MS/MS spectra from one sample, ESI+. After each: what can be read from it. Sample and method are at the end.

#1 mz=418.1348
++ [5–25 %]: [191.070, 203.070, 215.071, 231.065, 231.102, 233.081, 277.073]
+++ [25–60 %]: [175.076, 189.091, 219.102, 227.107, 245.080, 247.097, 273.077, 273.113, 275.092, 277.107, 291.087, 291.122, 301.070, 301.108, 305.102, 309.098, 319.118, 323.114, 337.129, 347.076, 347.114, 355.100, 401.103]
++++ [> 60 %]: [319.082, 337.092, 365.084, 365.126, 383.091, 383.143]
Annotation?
Tentative composition C17H24NO11+. Elutes at 42 s.
Peak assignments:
- 175.076 = C11H11O2+
- 189.091 = C12H13O2+
- 191.070 = C11H11O3+
- 203.070 = C12H11O3+
- 215.071 = C13H11O3+
- 219.102 = C13H15O3+ (loss of C4H9NO8)
- 227.107 = C15H15O2+ (loss of C2H9NO9)
- 231.102 = C14H15O3+ (loss of C3H9NO8)
- 233.081 = C13H13O4+ (loss of C4H11NO7)
- 247.097 = C14H15O4+ (loss of C3H9NO7)
- 273.077 = C15H13O5+ (loss of C2H11NO6)
- 273.113 = C16H17O4+ (loss of CH7NO7)
- 275.092 = C15H15O5+ (loss of C2H9NO6)
- 277.107 = C15H17O5+ (loss of C2H7NO6)
- 291.087 = C15H15O6+ (loss of C2H9NO5)
- 301.070 = C16H13O6+ (loss of CH11NO5)
- 305.102 = C16H17O6+ (loss of CH7NO5)
- 309.098 = C15H17O7+ (loss of C2H7NO4)
- 319.082 = C16H15O7+ (loss of CH9NO4)
- 323.114 = C16H19O7+ (loss of CH5NO4)
- 337.092 = C16H17O8+ (loss of CH7NO3)
- 347.076 = C17H15O8+ (loss of H9NO3)

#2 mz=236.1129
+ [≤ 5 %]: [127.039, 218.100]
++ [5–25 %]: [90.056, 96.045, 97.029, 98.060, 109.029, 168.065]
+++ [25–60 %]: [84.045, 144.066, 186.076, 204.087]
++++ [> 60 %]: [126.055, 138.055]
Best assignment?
[M+H]+ of C9H17NO6; probably Methyl 2-acetamido-2-deoxy-glucopyranoside, COC1OC(CO)C(O)C(O)C1NC(C)=O or a near isomer. Class: Organooxygen compounds. Elutes at 45 s.
Peak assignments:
- 84.045 = C4H6NO+ (loss of C5H12O5)
- 90.056 = C3H8NO2+ (loss of C6H10O4)
- 96.045 = C5H6NO+ (loss of C4H12O5)
- 97.029 = C5H5O2+ (loss of C4H13NO4)
- 98.060 = C5H8NO+ (loss of C4H10O5)
- 109.029 = C6H5O2+ (loss of C3H13NO4)
- 126.055 = C6H8NO2+ (loss of C3H10O4)
- 127.039 = C6H7O3+ (loss of C3H11NO3)
- 138.055 = C7H8NO2+ (loss of C2H10O4)
- 144.066 = C6H10NO3+ (loss of C3H8O3)
- 168.065 = C8H10NO3+ (loss of CH8O3)
- 186.076 = C8H12NO4+ (loss of CH6O2)
- 204.087 = C8H14NO5+ (loss of CH4O)

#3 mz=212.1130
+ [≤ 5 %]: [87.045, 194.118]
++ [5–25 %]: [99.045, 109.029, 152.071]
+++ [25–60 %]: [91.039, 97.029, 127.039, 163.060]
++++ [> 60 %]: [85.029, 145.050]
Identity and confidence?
[M+NH4]+ of C7H14O6; a weak lead is Methyl beta-galactoside, COC1OC(CO)C(O)C(O)C1O or something close to it. Class: Organooxygen compounds. Elutes at 45 s.
Possible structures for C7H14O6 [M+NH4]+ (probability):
- Methyl beta-galactoside, COC1OC(CO)C(O)C(O)C1O: 0.51
- 1-(5-hydroxy-4-methoxy-1,3-dioxan-2-yl)ethane-1,2-diol, COC1OC(C(O)CO)OCC1O: 0.11
- something else: 0.38
Peak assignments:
- 85.029 = C4H5O2+ (loss of C3H13NO4)
- 87.045 = C4H7O2+ (loss of C3H11NO4)
- 91.039 = C3H7O3+ (loss of C4H11NO3)
- 97.029 = C5H5O2+ (loss of C2H13NO4)
- 99.045 = C5H7O2+ (loss of C2H11NO4)
- 109.029 = C6H5O2+ (loss of CH13NO4)
- 127.039 = C6H7O3+ (loss of CH11NO3)
- 145.050 = C6H9O4+ (loss of CH9NO2)
- 163.060 = C6H11O5+ (loss of CH7NO)

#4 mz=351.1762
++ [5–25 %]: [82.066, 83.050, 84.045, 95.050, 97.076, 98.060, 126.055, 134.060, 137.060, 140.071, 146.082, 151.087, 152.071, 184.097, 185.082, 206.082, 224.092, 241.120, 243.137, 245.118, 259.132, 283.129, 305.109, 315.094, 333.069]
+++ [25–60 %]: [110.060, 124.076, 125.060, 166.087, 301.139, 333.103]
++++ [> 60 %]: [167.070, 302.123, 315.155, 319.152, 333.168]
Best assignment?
Likely formula C14H26N2O8 ([M+H]+, ion C14H27N2O8+). Class: Organooxygen compounds. Elutes at 56 s.
Peak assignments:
- 82.066 = C5H8N+
- 83.050 = C5H7O+
- 84.045 = C4H6NO+
- 95.050 = C6H7O+
- 97.076 = C5H9N2+
- 98.060 = C5H8NO+
- 110.060 = C6H8NO+
- 124.076 = C7H10NO+
- 125.060 = C7H9O2+
- 126.055 = C6H8NO2+
- 134.060 = C8H8NO+
- 137.060 = C8H9O2+
- 140.071 = C7H10NO2+
- 146.082 = C6H12NO3+
- 151.087 = C8H11N2O+
- 152.071 = C8H10NO2+ (loss of C6H17NO6)
- 166.087 = C9H12NO2+ (loss of C5H15NO6)
- 167.070 = C9H11O3+ (loss of C5H16N2O5)
- 184.097 = C9H14NO3+ (loss of C5H13NO5)
- 185.082 = C9H13O4+ (loss of C5H14N2O4)
- 206.082 = C11H12NO3+ (loss of C3H15NO5)
- 224.092 = C11H14NO4+ (loss of C3H13NO4)
- 241.120 = C11H17N2O4+ (loss of C3H10O4)
- 283.129 = C13H19N2O5+ (loss of CH8O3)
- 301.139 = C13H21N2O6+ (loss of CH6O2)
- 302.123 = C13H20NO7+ (loss of CH7NO)
- 315.155 = C14H23N2O6+ (loss of 2 H2O)
- 319.152 = C13H23N2O7+ (loss of CH4O)

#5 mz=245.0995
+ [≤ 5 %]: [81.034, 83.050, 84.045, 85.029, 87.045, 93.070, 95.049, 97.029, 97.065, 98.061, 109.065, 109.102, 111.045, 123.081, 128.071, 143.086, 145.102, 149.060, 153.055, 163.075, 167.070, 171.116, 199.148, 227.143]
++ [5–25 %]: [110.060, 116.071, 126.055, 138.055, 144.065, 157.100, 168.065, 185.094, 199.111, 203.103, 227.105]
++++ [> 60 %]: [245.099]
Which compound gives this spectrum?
Tentative composition C9H18NaO6+. This scan alone may not settle the call. Elutes at 56 s.

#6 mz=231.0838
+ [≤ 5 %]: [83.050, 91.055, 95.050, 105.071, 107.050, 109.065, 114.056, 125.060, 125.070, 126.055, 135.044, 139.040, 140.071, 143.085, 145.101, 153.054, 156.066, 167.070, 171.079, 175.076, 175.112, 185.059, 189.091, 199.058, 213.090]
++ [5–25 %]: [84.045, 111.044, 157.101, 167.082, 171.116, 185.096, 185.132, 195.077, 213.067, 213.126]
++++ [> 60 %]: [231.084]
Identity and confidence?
Composition C8H16NaO6+; not identified further. This scan alone may not settle the call. Elutes at 56 s.

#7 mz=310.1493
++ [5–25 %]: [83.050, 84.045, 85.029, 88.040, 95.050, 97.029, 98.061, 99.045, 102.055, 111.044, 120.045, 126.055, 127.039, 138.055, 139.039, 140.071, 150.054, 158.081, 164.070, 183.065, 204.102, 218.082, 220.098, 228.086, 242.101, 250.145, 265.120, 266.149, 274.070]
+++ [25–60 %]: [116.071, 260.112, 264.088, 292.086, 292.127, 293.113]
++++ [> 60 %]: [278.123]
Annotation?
Likely formula C12H23NO8 ([M+H]+, ion C12H24NO8+). Elutes at 57 s.
Peak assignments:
- 83.050 = C5H7O+
- 84.045 = C4H6NO+
- 85.029 = C4H5O2+
- 88.040 = C3H6NO2+
- 95.050 = C6H7O+
- 97.029 = C5H5O2+
- 98.061 = C5H8NO+
- 99.045 = C5H7O2+
- 102.055 = C4H8NO2+
- 111.044 = C6H7O2+ (loss of C6H17NO6)
- 116.071 = C5H10NO2+ (loss of C7H14O6)
- 120.045 = C7H6NO+ (loss of C5H18O7)
- 126.055 = C6H8NO2+ (loss of C6H16O6)
- 127.039 = C6H7O3+ (loss of C6H17NO5)
- 138.055 = C7H8NO2+ (loss of C5H16O6)
- 139.039 = C7H7O3+ (loss of C5H17NO5)
- 140.071 = C7H10NO2+ (loss of C5H14O6)
- 158.081 = C7H12NO3+ (loss of C5H12O5)
- 164.070 = C9H10NO2+ (loss of C3H14O6)
- 183.065 = C9H11O4+ (loss of C3H13NO4)
- 220.098 = C12H14NO3+ (loss of H10O5)

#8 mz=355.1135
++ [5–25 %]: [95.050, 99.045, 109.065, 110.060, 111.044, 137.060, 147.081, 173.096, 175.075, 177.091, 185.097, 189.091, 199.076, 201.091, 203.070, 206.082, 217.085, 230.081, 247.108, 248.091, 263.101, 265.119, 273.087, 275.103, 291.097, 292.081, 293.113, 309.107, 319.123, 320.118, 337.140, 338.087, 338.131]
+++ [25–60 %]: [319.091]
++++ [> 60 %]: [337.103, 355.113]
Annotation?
Tentative composition C15H19N2O8+. This scan alone may not settle the call. Elutes at 57 s.
Peak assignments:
- 95.050 = C6H7O+
- 99.045 = C5H7O2+
- 109.065 = C7H9O+
- 110.060 = C6H8NO+
- 111.044 = C6H7O2+
- 137.060 = C8H9O2+
- 147.081 = C10H11O+
- 175.075 = C11H11O2+ (loss of C4H8N2O6)
- 177.091 = C11H13O2+ (loss of C4H6N2O6)
- 185.097 = C13H13O+ (loss of C2H6N2O7)
- 189.091 = C12H13O2+ (loss of C3H6N2O6)
- 199.076 = C13H11O2+ (loss of C2H8N2O6)
- 201.091 = C13H13O2+ (loss of C2H6N2O6)
- 203.070 = C12H11O3+ (loss of C3H8N2O5)
- 206.082 = C11H12NO3+ (loss of C4H7NO5)
- 230.081 = C13H12NO3+ (loss of C2H7NO5)
- 247.108 = C13H15N2O3+ (loss of C2H4O5)
- 265.119 = C13H17N2O4+ (loss of C2H2O4)
- 273.087 = C14H13N2O4+ (loss of CH6O4)
- 275.103 = C14H15N2O4+ (loss of CH4O4)
- 291.097 = C11H17NO8+•
- 337.103 = C15H17N2O7+ (loss of H2O)
- 338.087 = C15H16NO8+ (loss of NH3)
- 355.113 = C15H19N2O8+ precursor

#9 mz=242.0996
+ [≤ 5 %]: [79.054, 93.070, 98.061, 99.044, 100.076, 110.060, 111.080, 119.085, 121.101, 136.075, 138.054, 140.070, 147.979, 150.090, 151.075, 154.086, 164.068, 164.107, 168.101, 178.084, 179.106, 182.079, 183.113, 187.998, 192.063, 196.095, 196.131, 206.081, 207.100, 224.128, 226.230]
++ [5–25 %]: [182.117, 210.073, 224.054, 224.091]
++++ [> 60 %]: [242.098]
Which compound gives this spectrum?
Precursor loses H2O to 224.091, CH2O2 to 196.095, C2H4O2 to 182.079, CH2O2 + H2O to 178.084. Fragments with one fitting formula: 99.044 C5H7O2+, 98.061 C5H8NO+, 79.054 C6H7+. No confident formula. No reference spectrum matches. Elutes at 59 s.

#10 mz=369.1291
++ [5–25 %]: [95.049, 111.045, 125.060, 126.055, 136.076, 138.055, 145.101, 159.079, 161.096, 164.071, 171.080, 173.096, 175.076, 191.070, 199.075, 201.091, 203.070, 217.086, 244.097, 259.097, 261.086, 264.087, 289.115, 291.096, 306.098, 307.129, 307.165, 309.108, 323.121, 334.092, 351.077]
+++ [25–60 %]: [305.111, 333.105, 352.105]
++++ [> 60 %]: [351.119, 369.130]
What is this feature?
Composition C16H21N2O8+; not identified further. This scan alone may not settle the call. Elutes at 62 s.
Peak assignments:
- 95.049 = C6H7O+
- 111.045 = C6H7O2+
- 125.060 = C7H9O2+
- 126.055 = C6H8NO2+
- 136.076 = C8H10NO+
- 138.055 = C7H8NO2+
- 145.101 = C11H13+
- 161.096 = C11H13O+
- 164.071 = C9H10NO2+
- 171.080 = C12H11O+ (loss of C4H10N2O7)
- 175.076 = C11H11O2+ (loss of C5H10N2O6)
- 191.070 = C11H11O3+ (loss of C5H10N2O5)
- 199.075 = C13H11O2+ (loss of C3H10N2O6)
- 201.091 = C13H13O2+ (loss of C3H8N2O6)
- 217.086 = C13H13O3+ (loss of C3H8N2O5)
- 244.097 = C14H14NO3+ (loss of C2H7NO5)
- 259.097 = C15H15O4+ (loss of CH6N2O4)
- 261.086 = C10H15NO7+•
- 264.087 = C13H14NO5+ (loss of C3H7NO3)
- 291.096 = C11H17NO8+•
- 305.111 = C12H19NO8+•
- 306.098 = C15H16NO6+ (loss of CH5NO2)
- 307.129 = C15H19N2O5+ (loss of CH2O3)
- 309.108 = C14H17N2O6+ (loss of C2H4O2)
- 334.092 = C16H16NO7+ (loss of H2O + NH3)
- 351.119 = C16H19N2O7+ (loss of H2O)
- 352.105 = C16H18NO8+ (loss of NH3)
- 369.130 = C16H21N2O8+ precursor

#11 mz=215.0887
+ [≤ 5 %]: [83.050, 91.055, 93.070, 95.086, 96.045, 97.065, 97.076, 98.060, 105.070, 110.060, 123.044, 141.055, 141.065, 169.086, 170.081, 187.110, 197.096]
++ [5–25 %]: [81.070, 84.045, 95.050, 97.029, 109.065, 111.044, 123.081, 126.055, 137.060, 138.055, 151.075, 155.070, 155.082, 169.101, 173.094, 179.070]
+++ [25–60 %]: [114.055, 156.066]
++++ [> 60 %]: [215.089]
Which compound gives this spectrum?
Tentative composition C8H16NaO5+. This scan alone may not settle the call. Elutes at 62 s.

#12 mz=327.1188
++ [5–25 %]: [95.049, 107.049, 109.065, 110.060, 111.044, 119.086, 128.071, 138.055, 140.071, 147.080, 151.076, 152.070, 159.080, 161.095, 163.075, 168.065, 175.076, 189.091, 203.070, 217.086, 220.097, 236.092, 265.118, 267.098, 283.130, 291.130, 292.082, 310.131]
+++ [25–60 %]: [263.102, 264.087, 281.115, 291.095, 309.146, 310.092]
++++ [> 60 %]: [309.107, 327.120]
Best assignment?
Composition C14H19N2O7+; not identified further. Elutes at 63 s.
Peak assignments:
- 95.049 = C6H7O+
- 107.049 = C7H7O+
- 109.065 = C7H9O+
- 110.060 = C6H8NO+
- 111.044 = C6H7O2+
- 119.086 = C9H11+
- 128.071 = C6H10NO2+ (loss of C8H9NO5)
- 138.055 = C7H8NO2+ (loss of C7H11NO5)
- 140.071 = C7H10NO2+ (loss of C7H9NO5)
- 147.080 = C10H11O+ (loss of C4H8N2O6)
- 151.076 = C9H11O2+ (loss of C5H8N2O5)
- 152.070 = C8H10NO2+ (loss of C6H9NO5)
- 159.080 = C11H11O+ (loss of C3H8N2O6)
- 161.095 = C11H13O+ (loss of C3H6N2O6)
- 163.075 = C10H11O2+ (loss of C4H8N2O5)
- 168.065 = C8H10NO3+ (loss of C6H9NO4)
- 175.076 = C11H11O2+ (loss of C3H8N2O5)
- 189.091 = C12H13O2+ (loss of C2H6N2O5)
- 217.086 = C13H13O3+ (loss of CH6N2O4)
- 220.097 = C12H14NO3+ (loss of C2H5NO4)
- 236.092 = C12H14NO4+ (loss of C2H5NO3)
- 264.087 = C13H14NO5+ (loss of CH5NO2)
- 265.118 = C13H17N2O4+ (loss of CH2O3)
- 267.098 = C12H15N2O5+ (loss of C2H4O2)
- 281.115 = C13H17N2O5+ (loss of CH2O2)
- 283.130 = C13H19N2O5+ (loss of CO2)
- 292.082 = C14H14NO6+ (loss of H2O + NH3)
- 310.092 = C14H16NO7+ (loss of NH3)
- 327.120 = C14H19N2O7+ precursor

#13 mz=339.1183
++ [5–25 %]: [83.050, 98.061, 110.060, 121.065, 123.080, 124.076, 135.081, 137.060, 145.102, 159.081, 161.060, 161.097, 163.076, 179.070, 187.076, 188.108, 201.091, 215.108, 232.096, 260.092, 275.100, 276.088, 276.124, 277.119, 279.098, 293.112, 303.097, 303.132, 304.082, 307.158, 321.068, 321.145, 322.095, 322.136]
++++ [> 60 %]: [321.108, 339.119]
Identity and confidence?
Likely formula C15H18N2O7 ([M+H]+, ion C15H19N2O7+). Elutes at 63 s.
Peak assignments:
- 83.050 = C5H7O+
- 98.061 = C5H8NO+
- 110.060 = C6H8NO+
- 121.065 = C8H9O+
- 123.080 = C8H11O+
- 124.076 = C7H10NO+
- 135.081 = C9H11O+
- 137.060 = C8H9O2+
- 145.102 = C11H13+ (loss of C4H6N2O7)
- 159.081 = C11H11O+ (loss of C4H8N2O6)
- 161.060 = C10H9O2+ (loss of C5H10N2O5)
- 161.097 = C11H13O+ (loss of C4H6N2O6)
- 163.076 = C10H11O2+ (loss of C5H8N2O5)
- 179.070 = C10H11O3+ (loss of C5H8N2O4)
- 187.076 = C12H11O2+ (loss of C3H8N2O5)
- 188.108 = C12H14NO+ (loss of C3H5NO6)
- 201.091 = C13H13O2+ (loss of C2H6N2O5)
- 215.108 = C14H15O2+ (loss of CH4N2O5)
- 260.092 = C14H14NO4+ (loss of CH5NO3)
- 275.100 = C11H17NO7+•
- 276.088 = C14H14NO5+ (loss of CH5NO2)
- 277.119 = C14H17N2O4+ (loss of CH2O3)
- 279.098 = C13H15N2O5+ (loss of C2H4O2)
- 304.082 = C15H14NO6+ (loss of H2O + NH3)
- 321.108 = C15H17N2O6+ (loss of H2O)
- 339.119 = C15H19N2O7+ precursor

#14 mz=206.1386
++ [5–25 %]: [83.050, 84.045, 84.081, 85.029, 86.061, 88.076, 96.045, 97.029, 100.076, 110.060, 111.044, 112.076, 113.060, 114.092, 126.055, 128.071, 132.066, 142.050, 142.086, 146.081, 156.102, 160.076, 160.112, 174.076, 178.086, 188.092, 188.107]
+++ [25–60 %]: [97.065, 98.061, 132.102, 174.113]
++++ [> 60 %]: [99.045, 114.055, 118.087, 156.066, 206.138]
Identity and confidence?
Composition C9H20NO4+; not identified further. Elutes at 65 s.
Peak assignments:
- 83.050 = C5H7O+ (loss of C4H13NO3)
- 84.045 = C4H6NO+ (loss of C5H14O3)
- 84.081 = C5H10N+ (loss of C4H10O4)
- 85.029 = C4H5O2+ (loss of C5H15NO2)
- 86.061 = C4H8NO+ (loss of C5H12O3)
- 88.076 = C4H10NO+ (loss of C5H10O3)
- 96.045 = C5H6NO+ (loss of C4H14O3)
- 97.029 = C5H5O2+ (loss of C4H15NO2)
- 97.065 = C6H9O+ (loss of C3H11NO3)
- 98.061 = C5H8NO+ (loss of C4H12O3)
- 99.045 = C5H7O2+ (loss of C4H13NO2)
- 100.076 = C5H10NO+ (loss of C4H10O3)
- 110.060 = C6H8NO+ (loss of C3H12O3)
- 111.044 = C6H7O2+ (loss of C3H13NO2)
- 112.076 = C6H10NO+ (loss of C3H10O3)
- 113.060 = C6H9O2+ (loss of C3H11NO2)
- 114.092 = C6H12NO+ (loss of C3H8O3)
- 118.087 = C5H12NO2+ (loss of C4H8O2)
- 126.055 = C6H8NO2+ (loss of C3H12O2)
- 128.071 = C6H10NO2+ (loss of C3H10O2)
- 132.066 = C5H10NO3+ (loss of C4H10O)
- 132.102 = C6H14NO2+ (loss of C3H6O2)
- 142.086 = C7H12NO2+ (loss of C2H8O2)
- 146.081 = C6H12NO3+ (loss of C3H8O)
- 156.102 = C8H14NO2+ (loss of CH6O2)
- 174.113 = C8H16NO3+ (loss of CH4O)
- 206.138 = C9H20NO4+ precursor

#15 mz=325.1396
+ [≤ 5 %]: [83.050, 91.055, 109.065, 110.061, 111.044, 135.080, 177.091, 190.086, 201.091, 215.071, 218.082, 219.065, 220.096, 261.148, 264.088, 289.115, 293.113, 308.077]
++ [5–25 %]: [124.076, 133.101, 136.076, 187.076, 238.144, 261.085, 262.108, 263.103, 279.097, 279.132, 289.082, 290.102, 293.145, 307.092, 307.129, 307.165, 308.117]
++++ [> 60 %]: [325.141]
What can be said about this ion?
Composition C15H21N2O6+; not identified further. This scan alone may not settle the call. Elutes at 66 s.
Peak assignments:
- 83.050 = C5H7O+
- 91.055 = C7H7+
- 109.065 = C7H9O+
- 110.061 = C6H8NO+
- 111.044 = C6H7O2+
- 124.076 = C7H10NO+
- 133.101 = C10H13+ (loss of C5H8N2O6)
- 135.080 = C9H11O+ (loss of C6H10N2O5)
- 136.076 = C8H10NO+ (loss of C7H11NO5)
- 177.091 = C11H13O2+ (loss of C4H8N2O4)
- 187.076 = C12H11O2+ (loss of C3H10N2O4)
- 190.086 = C11H12NO2+ (loss of C4H9NO4)
- 201.091 = C13H13O2+ (loss of C2H8N2O4)
- 215.071 = C13H11O3+ (loss of C2H10N2O3)
- 218.082 = C12H12NO3+ (loss of C3H9NO3)
- 238.144 = C13H20NO3+ (loss of C2HNO3)
- 262.108 = C14H16NO4+ (loss of CH5NO2)
- 263.103 = C13H15N2O4+ (loss of C2H6O2)
- 264.088 = C13H14NO5+ (loss of C2H7NO)
- 290.102 = C15H16NO5+ (loss of H2O + NH3)
- 293.113 = C14H17N2O5+ (loss of CH4O)
- 307.129 = C15H19N2O5+ (loss of H2O)
- 325.141 = C15H21N2O6+ precursor

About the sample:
Source given for the study: environmental samples
Instrument: Q Exactive
Preparation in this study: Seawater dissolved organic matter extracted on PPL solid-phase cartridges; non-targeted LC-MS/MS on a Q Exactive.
Extract: PPL solid-phase extraction
Setting: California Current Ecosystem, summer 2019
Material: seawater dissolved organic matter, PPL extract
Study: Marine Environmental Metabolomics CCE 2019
